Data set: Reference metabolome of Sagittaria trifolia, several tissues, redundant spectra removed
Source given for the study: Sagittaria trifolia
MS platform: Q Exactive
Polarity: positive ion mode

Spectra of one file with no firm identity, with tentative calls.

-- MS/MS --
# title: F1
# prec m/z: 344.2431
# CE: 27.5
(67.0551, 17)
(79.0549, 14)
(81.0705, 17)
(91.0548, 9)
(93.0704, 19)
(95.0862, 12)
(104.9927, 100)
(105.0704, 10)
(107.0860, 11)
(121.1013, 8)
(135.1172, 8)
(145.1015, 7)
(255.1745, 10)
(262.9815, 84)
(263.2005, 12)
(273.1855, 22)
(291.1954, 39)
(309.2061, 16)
Ion C18H34NO5+, likely [M+NH4]+ of C18H30O5; structure open.
Annotated peaks: 67.0551: C5H7+; 79.0549: C6H7+; 81.0705: C6H9+; 91.0548: C7H7+; 93.0704: C7H9+; 95.0862: C7H11+; 105.0704: C8H9+; 107.0860: C8H11+; 121.1013: C9H13+; 135.1172: C10H15+; 145.1015: C11H13+ (C7H21NO5 lost); 255.1745: C18H23O+ (H11NO4 lost); 263.2005: C17H27O2+ (CH7NO3 lost); 273.1855: C18H25O2+ (H9NO3 lost); 291.1954: C18H27O3+ (2 H2O + NH3 lost); 309.2061: C18H29O4+ (H2O + NH3 lost)

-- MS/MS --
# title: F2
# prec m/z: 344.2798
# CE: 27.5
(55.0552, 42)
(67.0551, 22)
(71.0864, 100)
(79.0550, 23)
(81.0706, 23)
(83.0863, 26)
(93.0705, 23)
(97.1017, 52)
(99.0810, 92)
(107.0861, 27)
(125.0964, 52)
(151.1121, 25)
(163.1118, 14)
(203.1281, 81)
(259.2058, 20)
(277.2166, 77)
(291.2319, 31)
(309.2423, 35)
Ion C19H38NO4+, likely [M+NH4]+ of C19H34O4; structure open. Class: Fatty Acyls.
Annotated peaks: 55.0552: C4H7+; 67.0551: C5H7+; 71.0864: C5H11+; 79.0550: C6H7+; 81.0706: C6H9+; 83.0863: C6H11+; 93.0705: C7H9+; 97.1017: C7H13+; 99.0810: C6H11O+; 107.0861: C8H11+; 125.0964: C8H13O+; 151.1121: C10H15O+ (C9H23NO3 lost); 163.1118: C11H15O+ (C8H23NO3 lost); 203.1281: C10H19O4+ (C9H19N lost); 259.2058: C18H27O+ (CH11NO3 lost); 277.2166: C18H29O2+ (CH9NO2 lost); 291.2319: C19H31O2+ (2 H2O + NH3 lost); 309.2423: C19H33O3+ (H2O + NH3 lost)

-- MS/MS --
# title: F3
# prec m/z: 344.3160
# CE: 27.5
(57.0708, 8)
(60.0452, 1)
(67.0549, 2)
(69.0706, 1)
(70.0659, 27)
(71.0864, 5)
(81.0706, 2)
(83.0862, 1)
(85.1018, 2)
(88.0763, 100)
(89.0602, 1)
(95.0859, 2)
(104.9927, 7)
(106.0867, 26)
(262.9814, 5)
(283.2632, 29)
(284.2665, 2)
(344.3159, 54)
[M+H]+ of C20H41NO3; a weak lead is N,N-bis(2-hydroxyethyl)hexadecanamide, CCCCCCCCCCCCCCCC(=O)N(CCO)CCO or something close to it. Class: Fatty Acyls.
Annotated peaks: 57.0708: C4H9+; 70.0659: C4H8N+; 71.0864: C5H11+; 88.0763: C4H10NO+; 106.0867: C4H12NO2+; 283.2632: C18H35O2+ (C2H7NO lost); 344.3159: C20H42NO3+ precursor
Possible structures for C20H41NO3 [M+H]+ (probability): N,N-bis(2-hydroxyethyl)hexadecanamide, CCCCCCCCCCCCCCCC(=O)N(CCO)CCO, p=64%; 2-(2-hydroxyethylamino)ethyl hexadecanoate, CCCCCCCCCCCCCCCC(=O)OCCNCCO (in silico), p=4%; other, p=32%

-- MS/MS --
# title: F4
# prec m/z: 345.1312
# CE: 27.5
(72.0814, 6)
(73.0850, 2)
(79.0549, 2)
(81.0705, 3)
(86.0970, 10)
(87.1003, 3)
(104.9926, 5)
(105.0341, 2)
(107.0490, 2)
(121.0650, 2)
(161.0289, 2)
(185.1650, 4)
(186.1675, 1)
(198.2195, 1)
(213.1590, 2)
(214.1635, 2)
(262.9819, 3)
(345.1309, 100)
Low-mass fragments fit 121.0650 C8H9O+, 107.0490 C7H7O+, 86.0970 C5H12N+, 81.0705 C6H9+. Commonly read as 86.0970 (leucine or isoleucine immonium), though other structures fit.

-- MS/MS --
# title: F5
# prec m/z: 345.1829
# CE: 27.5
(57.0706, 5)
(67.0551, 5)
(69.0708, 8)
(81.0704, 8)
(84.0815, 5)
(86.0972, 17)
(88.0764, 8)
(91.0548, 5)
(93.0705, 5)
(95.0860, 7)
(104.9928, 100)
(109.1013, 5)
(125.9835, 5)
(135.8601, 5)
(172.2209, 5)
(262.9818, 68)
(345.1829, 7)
Low-mass fragments fit 95.0860 C7H11+, 91.0548 C7H7+, 81.0704 C6H9+.

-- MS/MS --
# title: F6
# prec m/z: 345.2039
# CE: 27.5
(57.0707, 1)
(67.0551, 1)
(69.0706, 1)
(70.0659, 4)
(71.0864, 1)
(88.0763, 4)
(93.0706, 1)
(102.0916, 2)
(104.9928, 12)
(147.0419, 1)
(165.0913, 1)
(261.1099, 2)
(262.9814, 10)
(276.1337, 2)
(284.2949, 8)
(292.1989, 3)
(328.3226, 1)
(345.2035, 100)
Low-mass fragments fit 165.0913 C10H13O2+, 102.0916 C5H12NO+, 88.0763 C4H10NO+.

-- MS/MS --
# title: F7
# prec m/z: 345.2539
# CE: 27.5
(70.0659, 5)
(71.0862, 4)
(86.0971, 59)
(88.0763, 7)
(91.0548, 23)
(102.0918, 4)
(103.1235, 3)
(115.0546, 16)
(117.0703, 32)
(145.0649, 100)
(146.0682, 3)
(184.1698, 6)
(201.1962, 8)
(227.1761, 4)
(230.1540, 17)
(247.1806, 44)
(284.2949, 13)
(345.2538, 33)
Ion C21H33N2O2+, likely [M+H]+ of C21H32N2O2; structure open.
Annotated peaks: 70.0659: C4H8N+; 86.0971: C5H12N+; 88.0763: C4H10NO+; 91.0548: C7H7+; 102.0918: C5H12NO+; 115.0546: C9H7+; 117.0703: C9H9+; 145.0649: C10H9O+; 184.1698: C11H22NO+ (C10H11NO lost); 201.1962: C11H25N2O+ (C10H8O lost); 230.1540: C15H20NO+ (C6H13NO lost); 247.1806: C15H23N2O+ (C6H10O lost); 345.2538: C21H33N2O2+ precursor

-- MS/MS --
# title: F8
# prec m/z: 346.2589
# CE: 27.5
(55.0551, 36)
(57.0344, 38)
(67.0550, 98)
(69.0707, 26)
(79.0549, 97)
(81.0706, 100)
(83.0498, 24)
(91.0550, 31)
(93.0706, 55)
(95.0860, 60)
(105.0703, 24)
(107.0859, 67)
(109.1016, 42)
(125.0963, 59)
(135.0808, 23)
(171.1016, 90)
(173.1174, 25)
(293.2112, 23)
Ion C18H36NO5+, likely [M+NH4]+ of C18H32O5; structure open.
Annotated peaks: 55.0551: C4H7+; 57.0344: C3H5O+; 67.0550: C5H7+; 69.0707: C5H9+; 79.0549: C6H7+; 81.0706: C6H9+; 83.0498: C5H7O+; 91.0550: C7H7+; 93.0706: C7H9+; 95.0860: C7H11+; 105.0703: C8H9+; 107.0859: C8H11+; 109.1016: C8H13+; 125.0963: C8H13O+; 135.0808: C9H11O+; 171.1016: C9H15O3+ (C9H21NO2 lost); 173.1174: C9H17O3+ (C9H19NO2 lost); 293.2112: C18H29O3+ (2 H2O + NH3 lost)

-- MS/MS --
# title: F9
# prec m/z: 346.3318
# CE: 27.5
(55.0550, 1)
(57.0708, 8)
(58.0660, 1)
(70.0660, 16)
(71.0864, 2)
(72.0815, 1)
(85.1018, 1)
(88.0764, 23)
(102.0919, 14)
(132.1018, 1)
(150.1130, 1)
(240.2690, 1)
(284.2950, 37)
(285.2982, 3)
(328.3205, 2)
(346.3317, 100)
[M+H]+ of C20H43NO3; a weak lead is 2-[2-(2-hydroxyethoxy)ethyl-tetradecylamino]ethanol, CCCCCCCCCCCCCCN(CCO)CCOCCO or something close to it.
Annotated peaks: 57.0708: C4H9+; 58.0660: C3H8N+; 70.0660: C4H8N+; 71.0864: C5H11+; 88.0764: C4H10NO+; 102.0919: C5H12NO+; 284.2950: C18H38NO+ (C2H6O2 lost); 328.3205: C20H42NO2+ (H2O lost); 346.3317: C20H44NO3+ precursor
Possible structures for C20H43NO3 [M+H]+ (probability): 2-[2-(2-hydroxyethoxy)ethyl-tetradecylamino]ethanol, CCCCCCCCCCCCCCN(CCO)CCOCCO, p=54%; other, p=46%

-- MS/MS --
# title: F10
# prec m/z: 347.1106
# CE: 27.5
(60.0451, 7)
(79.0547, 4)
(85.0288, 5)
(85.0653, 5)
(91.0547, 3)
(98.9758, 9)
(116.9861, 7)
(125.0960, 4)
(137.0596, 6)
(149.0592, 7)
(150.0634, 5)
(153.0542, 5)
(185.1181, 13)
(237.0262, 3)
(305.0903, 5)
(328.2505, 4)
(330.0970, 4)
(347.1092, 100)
Low-mass fragments fit 125.0960 C8H13O+, 91.0547 C7H7+, 85.0653 C5H9O+, 85.0288 C4H5O2+, 79.0547 C6H7+. Commonly read as 91.0547 (benzyl or tropylium), though other structures fit.

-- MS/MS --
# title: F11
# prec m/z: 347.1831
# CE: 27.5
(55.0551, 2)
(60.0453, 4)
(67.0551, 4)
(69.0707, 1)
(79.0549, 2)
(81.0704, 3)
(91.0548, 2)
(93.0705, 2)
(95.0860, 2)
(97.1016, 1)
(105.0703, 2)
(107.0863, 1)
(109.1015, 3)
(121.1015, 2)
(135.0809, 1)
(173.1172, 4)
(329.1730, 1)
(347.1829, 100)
Ion formula probably C18H28NaO5+.
Annotated peaks: 55.0551: C4H7+; 67.0551: C5H7+; 69.0707: C5H9+; 79.0549: C6H7+; 81.0704: C6H9+; 91.0548: C7H7+; 93.0705: C7H9+; 95.0860: C7H11+; 97.1016: C7H13+; 105.0703: C8H9+; 107.0863: C8H11+; 109.1015: C8H13+; 121.1015: C9H13+; 135.0809: C9H11O+; 173.1172: C9H17O3+ (C9H11NaO2 lost); 329.1730: C18H26NaO4+ (H2O lost); 347.1829: C18H28NaO5+ precursor

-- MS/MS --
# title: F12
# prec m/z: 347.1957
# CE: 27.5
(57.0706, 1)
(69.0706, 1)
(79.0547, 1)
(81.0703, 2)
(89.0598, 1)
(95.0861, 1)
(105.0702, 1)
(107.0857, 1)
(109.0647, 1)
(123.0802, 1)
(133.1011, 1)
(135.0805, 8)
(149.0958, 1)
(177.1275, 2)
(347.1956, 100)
Low-mass fragments fit 149.0958 C10H13O+, 135.0805 C9H11O+, 133.1011 C10H13+, 123.0802 C8H11O+, 109.0647 C7H9O+, 107.0857 C8H11+, 105.0702 C8H9+, 95.0861 C7H11+, 89.0598 C4H9O2+, 81.0703 C6H9+, 79.0547 C6H7+. Ranked ion formulas (unconfirmed): C19H27N2O4+ (86% of fragment height).

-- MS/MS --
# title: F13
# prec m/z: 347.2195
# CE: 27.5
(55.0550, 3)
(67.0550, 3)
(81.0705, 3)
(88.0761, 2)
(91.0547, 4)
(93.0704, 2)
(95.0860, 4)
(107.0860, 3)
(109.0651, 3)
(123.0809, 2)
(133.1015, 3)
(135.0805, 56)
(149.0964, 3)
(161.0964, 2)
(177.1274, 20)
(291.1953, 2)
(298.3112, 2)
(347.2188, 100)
Low-mass fragments fit 149.0964 C10H13O+, 135.0805 C9H11O+, 109.0651 C7H9O+, 95.0860 C7H11+, 91.0547 C7H7+, 81.0705 C6H9+. Ranked ion formulas (unconfirmed): C19H32NaO4+ (78% of fragment height).

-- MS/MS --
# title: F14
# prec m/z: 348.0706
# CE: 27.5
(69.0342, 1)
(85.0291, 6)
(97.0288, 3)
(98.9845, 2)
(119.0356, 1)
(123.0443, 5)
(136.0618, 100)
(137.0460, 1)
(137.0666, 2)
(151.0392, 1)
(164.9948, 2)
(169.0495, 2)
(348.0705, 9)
Likely adenosine 5'-monophosphate, Nc1ncnc2c1ncn2C1OC(COP(=O)(O)O)C(O)C1O (C10H14N5O7P, [M+H]+). Class: Purine nucleotides.
Annotated peaks: 85.0291: C4H5O2+; 123.0443: C7H7O2+; 136.0618: C5H6N5+ protonated adenine; 348.0705: C10H15N5O7P+ precursor
Possible structures for C10H14N5O7P [M+H]+ (probability): adenosine 5'-monophosphate, Nc1ncnc2c1ncn2C1OC(COP(=O)(O)O)C(O)C1O, p=78%; 2'-Adenylic acid, Nc1ncnc2c1ncn2C1OC(CO)C(O)C1OP(=O)(O)O, p=5%; 3'-AMP, Nc1ncnc2c1ncn2C1OC(CO)C(OP(=O)(O)O)C1O, p=4%; 7-(5-O-phosphono-ribofuranosyl)-7H-purin-2-amine, N=c1nc2ncn(C3OC(COP(=O)(O)O)C(O)C3O)c2c[nH]1, p=3%; other, p=10%

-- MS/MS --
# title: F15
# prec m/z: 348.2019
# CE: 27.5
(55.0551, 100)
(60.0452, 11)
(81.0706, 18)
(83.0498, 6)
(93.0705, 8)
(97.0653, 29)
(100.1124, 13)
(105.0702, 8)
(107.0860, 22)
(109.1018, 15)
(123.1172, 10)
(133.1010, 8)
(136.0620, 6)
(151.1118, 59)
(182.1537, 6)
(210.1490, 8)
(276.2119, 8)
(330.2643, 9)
Ion C16H30NO7+, likely [M+NH4]+ of C16H26O7; structure open.
Annotated peaks: 55.0551: C4H7+; 81.0706: C6H9+; 83.0498: C5H7O+; 93.0705: C7H9+; 97.0653: C6H9O+; 105.0702: C8H9+; 107.0860: C8H11+; 109.1018: C8H13+; 123.1172: C9H15+; 133.1010: C10H13+; 151.1118: C10H15O+ (C6H15NO6 lost); 182.1537: C11H20NO+ (C5H10O6 lost); 210.1490: C12H20NO2+ (C4H10O5 lost)
Possible structures for C16H26O7 [M+NH4]+ (probability): Picrocrocin, CC1=C(C=O)C(C)(C)CC(OC2OC(CO)C(O)C(O)C2O)C1, p=33%; Schizonepetoside C, CC(COC1OC(CO)C(O)C(O)C1O)=C1CCC(C)CC1=O, p=13%; Portuloside A, C=CC(C)(CCC(=O)C(=C)C)OC1OC(CO)C(O)C(O)C1O, p=8%; other, p=46%

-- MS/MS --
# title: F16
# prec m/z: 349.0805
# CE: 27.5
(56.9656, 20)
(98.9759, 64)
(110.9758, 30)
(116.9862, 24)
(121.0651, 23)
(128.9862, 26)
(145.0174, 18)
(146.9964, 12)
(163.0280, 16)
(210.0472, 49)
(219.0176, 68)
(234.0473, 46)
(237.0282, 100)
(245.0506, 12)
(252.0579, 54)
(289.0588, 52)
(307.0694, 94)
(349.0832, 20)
Probably not a sample metabolite as such: calcium adduct ion, CaC12H21O9+.

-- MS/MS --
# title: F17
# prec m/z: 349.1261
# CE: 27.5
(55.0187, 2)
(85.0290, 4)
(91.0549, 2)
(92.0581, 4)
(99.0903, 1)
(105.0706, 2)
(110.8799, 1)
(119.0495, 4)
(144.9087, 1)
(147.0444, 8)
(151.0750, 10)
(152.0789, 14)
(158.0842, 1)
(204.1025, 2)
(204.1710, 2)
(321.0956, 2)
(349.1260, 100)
Mass differences fit C2H4 to 321.0956. Low-mass fragments fit 85.0290 C4H5O2+.

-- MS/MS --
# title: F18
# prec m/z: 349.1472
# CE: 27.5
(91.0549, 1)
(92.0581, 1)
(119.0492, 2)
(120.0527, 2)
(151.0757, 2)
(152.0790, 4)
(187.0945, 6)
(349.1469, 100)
Mass differences fit C6H10O5 to 187.0945. Low-mass fragments fit 151.0757 C9H11O2+, 91.0549 C7H7+. Commonly read as 91.0549 (benzyl or tropylium), though other structures fit.

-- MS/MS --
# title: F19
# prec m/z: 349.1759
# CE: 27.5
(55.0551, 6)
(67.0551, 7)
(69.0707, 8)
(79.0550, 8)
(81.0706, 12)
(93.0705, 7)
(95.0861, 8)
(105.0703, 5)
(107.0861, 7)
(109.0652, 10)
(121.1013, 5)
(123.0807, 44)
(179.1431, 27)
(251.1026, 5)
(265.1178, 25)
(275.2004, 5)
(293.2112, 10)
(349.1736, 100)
Low-mass fragments fit 123.0807 C8H11O+, 121.1013 C9H13+, 109.0652 C7H9O+, 107.0861 C8H11+, 105.0703 C8H9+, 95.0861 C7H11+, 93.0705 C7H9+.

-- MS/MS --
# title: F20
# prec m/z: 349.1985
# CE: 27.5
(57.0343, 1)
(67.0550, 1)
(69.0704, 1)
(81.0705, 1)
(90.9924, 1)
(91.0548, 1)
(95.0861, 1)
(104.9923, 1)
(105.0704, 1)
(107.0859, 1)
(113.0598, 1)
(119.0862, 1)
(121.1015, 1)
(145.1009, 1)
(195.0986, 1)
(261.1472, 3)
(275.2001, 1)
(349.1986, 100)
Ion formula probably C18H30NaO5+.
Annotated peaks: 57.0343: C3H5O+; 67.0550: C5H7+; 69.0704: C5H9+; 81.0705: C6H9+; 91.0548: C7H7+; 95.0861: C7H11+; 105.0704: C8H9+; 107.0859: C8H11+; 113.0598: C6H9O2+; 119.0862: C9H11+; 121.1015: C9H13+; 145.1009: C11H13+; 195.0986: C9H16NaO3+ (C9H14O2 lost); 261.1472: C14H22NaO3+ (C4H8O2 lost); 275.2001: C18H27O2+ (H3NaO3 lost); 349.1986: C18H30NaO5+ precursor

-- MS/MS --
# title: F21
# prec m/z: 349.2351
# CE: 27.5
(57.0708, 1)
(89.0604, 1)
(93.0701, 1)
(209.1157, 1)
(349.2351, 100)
Ion formula probably C19H34NaO4+.
Annotated peaks: 57.0708: C4H9+; 93.0701: C7H9+; 209.1157: C10H18NaO3+ (C9H16O lost); 349.2351: C19H34NaO4+ precursor

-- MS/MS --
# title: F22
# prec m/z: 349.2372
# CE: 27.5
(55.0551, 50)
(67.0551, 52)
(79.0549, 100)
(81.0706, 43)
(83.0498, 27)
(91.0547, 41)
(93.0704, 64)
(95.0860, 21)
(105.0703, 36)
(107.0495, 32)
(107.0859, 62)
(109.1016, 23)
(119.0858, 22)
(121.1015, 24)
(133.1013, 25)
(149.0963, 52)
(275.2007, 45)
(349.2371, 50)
A weak lead: MG 18:4;O, C21H34O5, [M+H-H2O]+.
Annotated peaks: 55.0551: C4H7+; 67.0551: C5H7+; 79.0549: C6H7+; 81.0706: C6H9+; 83.0498: C5H7O+; 91.0547: C7H7+; 93.0704: C7H9+; 95.0860: C7H11+; 105.0703: C8H9+; 107.0495: C7H7O+; 107.0859: C8H11+; 109.1016: C8H13+; 119.0858: C9H11+; 121.1015: C9H13+; 133.1013: C10H13+; 149.0963: C10H13O+; 275.2007: C18H27O2+ (C3H6O2 lost); 349.2371: C21H33O4+ precursor

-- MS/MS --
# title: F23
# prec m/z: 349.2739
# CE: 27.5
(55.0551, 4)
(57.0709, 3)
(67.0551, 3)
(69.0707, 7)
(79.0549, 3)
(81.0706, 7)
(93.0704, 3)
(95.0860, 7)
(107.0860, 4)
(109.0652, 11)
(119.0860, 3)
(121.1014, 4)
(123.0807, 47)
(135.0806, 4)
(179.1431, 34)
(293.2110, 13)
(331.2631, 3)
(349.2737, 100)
[M+H]+ of C22H36O3; a weak lead is 12,15-Epoxy-13,14-dimethyleicosa-10,12,14-trienoic acid, CCCCCc1oc(C=CCCCCCCCCC(=O)O)c(C)c1C or something close to it. Class: Fatty Acyls.
Annotated peaks: 55.0551: C4H7+; 57.0709: C4H9+; 67.0551: C5H7+; 69.0707: C5H9+; 79.0549: C6H7+; 81.0706: C6H9+; 93.0704: C7H9+; 95.0860: C7H11+; 107.0860: C8H11+; 109.0652: C7H9O+; 119.0860: C9H11+; 121.1014: C9H13+; 123.0807: C8H11O+; 135.0806: C9H11O+; 179.1431: C12H19O+ (C10H18O2 lost); 293.2110: C18H29O3+ (C4H8 lost); 331.2631: C22H35O2+ (H2O lost); 349.2737: C22H37O3+ precursor
Possible structures for C22H36O3 [M+H]+ (probability): 12,15-Epoxy-13,14-dimethyleicosa-10,12,14-trienoic acid, CCCCCc1oc(C=CCCCCCCCCC(=O)O)c(C)c1C, p=54%; other, p=46%

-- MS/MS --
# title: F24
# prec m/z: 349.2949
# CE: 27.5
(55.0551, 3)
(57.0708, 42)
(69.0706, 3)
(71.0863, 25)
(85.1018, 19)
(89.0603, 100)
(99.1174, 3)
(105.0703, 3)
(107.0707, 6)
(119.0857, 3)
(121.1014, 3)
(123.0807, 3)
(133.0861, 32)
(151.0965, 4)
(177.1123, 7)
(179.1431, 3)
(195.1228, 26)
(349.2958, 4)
Likely 2-[2-[2-(2-undecoxyethoxy)ethoxy]ethoxy]ethanol, CCCCCCCCCCCOCCOCCOCCOCCO or a close isomer (C19H40O5, [M+H]+). Class: Organooxygen compounds.
Annotated peaks: 57.0708: C4H9+; 71.0863: C5H11+; 85.1018: C6H13+; 107.0707: C4H11O3+; 151.0965: C6H15O4+ (C13H26O lost); 195.1228: C8H19O5+ (C11H22 lost); 349.2958: C19H41O5+ precursor
Possible structures for C19H40O5 [M+H]+ (probability): 2-[2-[2-(2-undecoxyethoxy)ethoxy]ethoxy]ethanol, CCCCCCCCCCCOCCOCCOCCOCCO, p=71%; other, p=29%

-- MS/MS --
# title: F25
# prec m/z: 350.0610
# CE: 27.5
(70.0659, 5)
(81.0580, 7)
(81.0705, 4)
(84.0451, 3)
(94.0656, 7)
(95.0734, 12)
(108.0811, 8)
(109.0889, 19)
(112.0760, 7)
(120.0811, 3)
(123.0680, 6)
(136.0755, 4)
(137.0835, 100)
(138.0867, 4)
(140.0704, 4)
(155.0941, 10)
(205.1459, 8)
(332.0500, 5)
Low-mass fragments fit 112.0760 C6H10NO+, 108.0811 C7H10N+, 94.0656 C6H8N+. Ranked ion formulas (unconfirmed): C10H18NNaO9P+ (76% of fragment height).
